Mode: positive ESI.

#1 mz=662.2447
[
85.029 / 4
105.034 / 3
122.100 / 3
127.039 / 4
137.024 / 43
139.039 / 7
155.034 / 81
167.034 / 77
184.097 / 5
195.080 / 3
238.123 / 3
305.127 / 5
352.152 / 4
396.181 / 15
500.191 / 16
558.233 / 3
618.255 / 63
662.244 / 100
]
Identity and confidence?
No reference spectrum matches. Ranked ion formulas (unconfirmed): C32H40NO14+, score 0.73. Under C32H40NO14+: fragment formulas: 618.255 C31H40NO12+, 558.233 C29H36NO10+, 500.191 C26H30NO9+, 396.181 C23H26NO5+, 184.097 C9H14NO3+, 167.034 C8H7O4+, 155.034 C7H7O4+, 139.039 C7H7O3+, 137.024 C7H5O3+, 127.039 C6H7O3+, 85.029 C4H5O2+. Neutral losses: CO2 to 618.255, C6H10O5 to 500.191. Observed at 3.7 min.

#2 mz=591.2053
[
82.928 / 2
137.863 / 3
203.052 / 12 = C6H12NaO6+
232.071 / 4 = C11H13NaO4+•
381.132 / 9 = C20H22NaO6+
429.152 / 14 = C21H26NaO8+ (loss of C6H10O5)
591.205 / 100 = C27H36NaO13+ (precursor)
]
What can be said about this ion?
Likely formula C27H36O13 ([M+Na]+, ion C27H36NaO13+). Estimated probability 0.73. Observed at 3.7 min.
Ranked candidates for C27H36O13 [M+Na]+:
Guaiacylglycerol beta-sinapyl ether 7-O-glucoside, COc1cc(C(OC2OC(CO)C(O)C(O)C2O)C(CO)Oc2c(OC)cc(C=CCO)cc2OC)ccc1O: 21%
Citrusin B, COc1cc(C(O)C(CO)Oc2c(OC)cc(C=CCO)cc2OC)ccc1OC1OC(CO)C(O)C(O)C1O: 7%
COc1cc(C=CCO)ccc1OC(CO)C(OC1OC(CO)C(O)C(O)C1O)c1cc(OC)c(O)c(OC)c1: 4%
other: 68%

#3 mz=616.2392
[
70.066 / 1
137.060 / 2
289.086 / 4 = C19H13O3+
291.101 / 2 = C19H15O3+
295.132 / 1
309.113 / 2
321.112 / 11 = C20H17O4+
323.127 / 3 = C20H19O4+
339.123 / 1
392.186 / 4 = C24H26NO4+
424.176 / 9 = C24H26NO6+ (loss of C7H12O6)
436.176 / 55 = C25H26NO6+ (loss of C6H12O6)
454.186 / 23 = C25H28NO7+ (loss of C6H10O5)
586.228 / 5 = C30H36NO11+ (loss of CH2O)
598.229 / 7 = C31H36NO11+ (loss of H2O)
616.239 / 100 = C31H38NO12+ (precursor)
]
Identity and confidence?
Tentative composition C31H38NO12+. Estimated probability 0.83. Observed at 3.7 min.

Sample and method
Organism or sample type: Liatris spicata
Instrument: Orbitrap Fusion
Sample: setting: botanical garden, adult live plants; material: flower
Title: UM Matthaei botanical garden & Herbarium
Tags: Plant peptides
